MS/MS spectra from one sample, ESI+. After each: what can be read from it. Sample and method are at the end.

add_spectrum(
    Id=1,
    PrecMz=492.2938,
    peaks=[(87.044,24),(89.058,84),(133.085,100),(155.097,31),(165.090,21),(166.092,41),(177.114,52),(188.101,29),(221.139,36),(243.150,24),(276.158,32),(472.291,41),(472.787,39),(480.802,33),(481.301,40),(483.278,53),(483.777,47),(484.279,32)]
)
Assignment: Low-mass fragments fit 87.044 C4H7O2+. Observed at 195 s.

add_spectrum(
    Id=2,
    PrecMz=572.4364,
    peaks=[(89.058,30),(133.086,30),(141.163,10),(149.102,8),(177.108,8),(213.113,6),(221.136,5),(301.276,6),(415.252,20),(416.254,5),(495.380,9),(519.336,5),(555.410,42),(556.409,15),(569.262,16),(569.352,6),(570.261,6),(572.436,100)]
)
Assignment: Ion formula probably C28H62NO10+. Observed at 343 s.

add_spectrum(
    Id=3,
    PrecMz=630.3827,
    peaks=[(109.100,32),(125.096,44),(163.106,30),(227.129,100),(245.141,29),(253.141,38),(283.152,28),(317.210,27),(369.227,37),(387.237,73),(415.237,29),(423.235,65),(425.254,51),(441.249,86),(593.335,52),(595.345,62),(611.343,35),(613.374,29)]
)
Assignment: Precursor loses H2O + NH3 to 595.345. Low-mass fragments fit 125.096 C8H13O+. Observed at 321 s.

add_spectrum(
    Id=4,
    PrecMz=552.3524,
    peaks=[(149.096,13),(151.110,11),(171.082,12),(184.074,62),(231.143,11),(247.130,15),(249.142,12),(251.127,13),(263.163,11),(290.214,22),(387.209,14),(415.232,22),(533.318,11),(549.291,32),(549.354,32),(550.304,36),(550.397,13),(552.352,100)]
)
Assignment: Low-mass fragments fit 149.096 C10H13O+. Observed at 263 s.

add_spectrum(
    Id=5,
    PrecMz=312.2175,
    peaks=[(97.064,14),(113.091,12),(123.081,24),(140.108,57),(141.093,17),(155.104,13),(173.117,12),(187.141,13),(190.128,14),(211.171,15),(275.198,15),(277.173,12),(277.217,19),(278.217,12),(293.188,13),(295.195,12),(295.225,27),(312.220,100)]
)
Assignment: Low-mass fragments fit 123.081 C8H11O+. Observed at 240 s.

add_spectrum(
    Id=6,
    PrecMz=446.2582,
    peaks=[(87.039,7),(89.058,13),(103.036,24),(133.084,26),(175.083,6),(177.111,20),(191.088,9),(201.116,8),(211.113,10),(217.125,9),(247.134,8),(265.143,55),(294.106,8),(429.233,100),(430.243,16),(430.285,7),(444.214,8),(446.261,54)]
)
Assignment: Unassigned. Observed at 144 s.

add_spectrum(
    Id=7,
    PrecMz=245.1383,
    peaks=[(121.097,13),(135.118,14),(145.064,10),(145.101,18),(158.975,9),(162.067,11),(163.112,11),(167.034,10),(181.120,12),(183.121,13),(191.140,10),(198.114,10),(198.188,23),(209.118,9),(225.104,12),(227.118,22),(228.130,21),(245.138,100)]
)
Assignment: Ion formula probably C12H21O5+. Observed at 181 s.

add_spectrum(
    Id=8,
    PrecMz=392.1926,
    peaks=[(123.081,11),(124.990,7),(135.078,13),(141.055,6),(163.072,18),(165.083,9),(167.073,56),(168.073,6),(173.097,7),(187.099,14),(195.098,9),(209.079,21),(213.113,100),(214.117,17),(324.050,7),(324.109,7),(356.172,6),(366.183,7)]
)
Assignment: Ion formula probably C17H30NO9+. This scan alone may not settle the call. Observed at 116 s.

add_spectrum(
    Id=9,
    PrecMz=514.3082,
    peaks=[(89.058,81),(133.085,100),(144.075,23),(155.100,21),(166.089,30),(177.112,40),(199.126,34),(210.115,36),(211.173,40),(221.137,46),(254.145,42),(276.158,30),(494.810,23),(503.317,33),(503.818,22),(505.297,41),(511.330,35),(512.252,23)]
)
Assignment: Low-mass fragments fit 133.085 C6H13O3+. Observed at 197 s.

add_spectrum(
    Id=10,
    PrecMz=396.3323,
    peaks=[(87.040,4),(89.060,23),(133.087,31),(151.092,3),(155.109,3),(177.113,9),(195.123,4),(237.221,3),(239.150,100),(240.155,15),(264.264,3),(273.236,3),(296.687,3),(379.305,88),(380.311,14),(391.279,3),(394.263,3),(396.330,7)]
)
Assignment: Ion formula probably C20H46NO6+. Another ion of the same compound would help confirm this. Estimated probability 0.75. Observed at 343 s.
Peaks: 89.060 C4H9O2+; 133.087 C6H13O3+; 239.150 C10H23O6+; 379.305 C20H43O6+ loss of NH3; 396.330 C20H46NO6+ (precursor)

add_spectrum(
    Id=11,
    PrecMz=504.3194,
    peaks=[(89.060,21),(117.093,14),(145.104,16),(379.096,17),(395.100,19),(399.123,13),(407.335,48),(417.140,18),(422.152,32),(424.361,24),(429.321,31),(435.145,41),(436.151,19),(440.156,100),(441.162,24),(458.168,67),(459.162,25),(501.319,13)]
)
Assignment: Ion formula probably C22H50NO9S+. Another ion of the same compound would help confirm this. Much of the strong signal is not assigned to this ion. Observed at 334 s.

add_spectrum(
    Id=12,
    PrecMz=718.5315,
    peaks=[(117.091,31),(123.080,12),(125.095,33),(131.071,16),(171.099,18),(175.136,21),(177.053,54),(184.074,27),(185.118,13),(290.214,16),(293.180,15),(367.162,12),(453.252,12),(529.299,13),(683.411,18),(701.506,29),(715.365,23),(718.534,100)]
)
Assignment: Precursor loses NH3 to 701.506. Low-mass fragments fit 131.071 C6H11O3+, 117.091 C6H13O2+. Observed at 306 s.

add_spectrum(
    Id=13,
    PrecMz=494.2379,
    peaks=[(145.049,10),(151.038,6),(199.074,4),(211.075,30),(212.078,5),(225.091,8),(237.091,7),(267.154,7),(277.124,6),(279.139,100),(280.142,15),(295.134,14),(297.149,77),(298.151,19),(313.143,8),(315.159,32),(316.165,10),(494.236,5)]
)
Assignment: Ion C25H36NO9+, likely [M+NH4]+ of C25H32O9; structure open. Observed at 154 s.

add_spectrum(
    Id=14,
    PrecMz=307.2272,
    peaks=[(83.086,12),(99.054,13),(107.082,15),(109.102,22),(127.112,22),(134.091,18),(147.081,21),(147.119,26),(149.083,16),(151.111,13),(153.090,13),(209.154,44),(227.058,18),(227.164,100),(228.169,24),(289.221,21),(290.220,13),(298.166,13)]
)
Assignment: Ion formula C19H31O3+; adduct and structure open. Observed at 285 s.

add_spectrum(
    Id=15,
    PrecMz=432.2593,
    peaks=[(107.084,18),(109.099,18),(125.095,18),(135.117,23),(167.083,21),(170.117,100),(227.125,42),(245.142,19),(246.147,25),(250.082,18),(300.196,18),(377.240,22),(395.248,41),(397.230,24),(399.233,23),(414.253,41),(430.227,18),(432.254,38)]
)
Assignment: Low-mass fragments fit 135.117 C10H15+. Observed at 229 s.

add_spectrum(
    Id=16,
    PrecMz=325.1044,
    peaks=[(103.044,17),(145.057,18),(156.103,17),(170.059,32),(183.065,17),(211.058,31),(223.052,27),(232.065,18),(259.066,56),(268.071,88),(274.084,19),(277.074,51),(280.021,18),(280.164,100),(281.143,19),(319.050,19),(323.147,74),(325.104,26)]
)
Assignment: Ion formula probably C17H18NaO5+. Much of the strong signal is not assigned to this ion. Observed at 117 s.

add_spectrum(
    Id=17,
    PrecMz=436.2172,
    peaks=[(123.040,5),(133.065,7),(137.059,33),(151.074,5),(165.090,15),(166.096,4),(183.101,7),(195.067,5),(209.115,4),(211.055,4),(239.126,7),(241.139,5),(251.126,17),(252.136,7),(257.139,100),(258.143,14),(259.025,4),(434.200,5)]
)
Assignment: Ion C19H34NO10+, likely [M+NH4]+ of C19H30O10; structure open. Observed at 122 s.

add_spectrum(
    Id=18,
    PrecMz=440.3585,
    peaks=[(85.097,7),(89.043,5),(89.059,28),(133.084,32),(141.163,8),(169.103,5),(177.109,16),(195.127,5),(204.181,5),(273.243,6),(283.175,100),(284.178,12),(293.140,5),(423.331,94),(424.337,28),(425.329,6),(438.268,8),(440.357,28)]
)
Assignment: Ion C22H50NO7+, likely [M+NH4]+ of C22H46O7; structure open. Class: Organooxygen compounds. This scan alone may not settle the call. Estimated probability 0.92. Observed at 343 s.
Chance of each structure for C22H46O7 [M+NH4]+: CCCCCCCCCCOCCOCCOCCOCCOCCOCCO 0.37; CCCCCCCCC(C)OCCOCCOCCOCCOCCOCCO (in silico) 0.04; CCCCCC(CCC)COCCOCCOCCOCCOCCOCCO 0.04; none of these 0.55
Peaks: 89.059 C4H9O2+; 141.163 C10H21+; 283.175 C12H27O7+; 423.331 C22H47O7+ loss of NH3; 440.357 C22H50NO7+ (precursor)

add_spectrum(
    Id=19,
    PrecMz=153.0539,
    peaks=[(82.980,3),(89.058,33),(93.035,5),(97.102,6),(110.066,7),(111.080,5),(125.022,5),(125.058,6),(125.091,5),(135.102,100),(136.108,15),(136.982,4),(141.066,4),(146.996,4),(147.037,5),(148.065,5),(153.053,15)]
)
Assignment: Not annotated. Observed at 47 s.

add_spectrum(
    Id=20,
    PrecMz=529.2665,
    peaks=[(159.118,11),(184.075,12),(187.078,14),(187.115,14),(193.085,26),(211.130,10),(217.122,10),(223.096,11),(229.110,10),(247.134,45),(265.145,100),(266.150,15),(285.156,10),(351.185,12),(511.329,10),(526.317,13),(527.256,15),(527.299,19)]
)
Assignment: Not annotated. Observed at 216 s.

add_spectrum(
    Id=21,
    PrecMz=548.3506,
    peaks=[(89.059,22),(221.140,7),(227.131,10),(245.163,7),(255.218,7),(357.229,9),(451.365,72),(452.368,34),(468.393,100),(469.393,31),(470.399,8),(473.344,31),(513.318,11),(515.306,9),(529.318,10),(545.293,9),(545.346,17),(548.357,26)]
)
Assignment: Precursor loses SO3 to 468.393. Low-mass fragments fit 89.059 C4H9O2+. Observed at 345 s.

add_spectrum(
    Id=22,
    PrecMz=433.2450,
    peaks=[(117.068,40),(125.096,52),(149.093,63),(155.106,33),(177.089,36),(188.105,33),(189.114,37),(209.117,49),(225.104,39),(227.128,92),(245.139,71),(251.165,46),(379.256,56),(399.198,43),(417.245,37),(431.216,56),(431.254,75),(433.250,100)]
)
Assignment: Low-mass fragments fit 125.096 C8H13O+. Observed at 222 s.

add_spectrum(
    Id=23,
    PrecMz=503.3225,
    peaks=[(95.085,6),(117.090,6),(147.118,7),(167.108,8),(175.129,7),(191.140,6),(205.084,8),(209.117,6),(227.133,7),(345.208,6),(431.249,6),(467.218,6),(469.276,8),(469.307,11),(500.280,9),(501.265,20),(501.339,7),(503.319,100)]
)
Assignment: Low-mass fragments fit 95.085 C7H11+. Observed at 259 s.

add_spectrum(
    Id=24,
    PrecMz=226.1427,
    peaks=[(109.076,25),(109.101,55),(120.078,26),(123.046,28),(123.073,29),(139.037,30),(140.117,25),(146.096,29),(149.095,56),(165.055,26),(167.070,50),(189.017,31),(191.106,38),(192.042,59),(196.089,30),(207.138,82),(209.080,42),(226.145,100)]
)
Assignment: Precursor loses H2O + NH3 to 191.106, C3H9N to 167.070. Low-mass fragments fit 109.101 C8H13+. Observed at 90 s.

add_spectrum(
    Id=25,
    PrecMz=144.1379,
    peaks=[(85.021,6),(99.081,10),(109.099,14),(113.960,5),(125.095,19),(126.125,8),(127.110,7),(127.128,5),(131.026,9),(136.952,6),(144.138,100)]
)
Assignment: Ion formula C8H18NO+; adduct and structure open. Observed at 85 s.
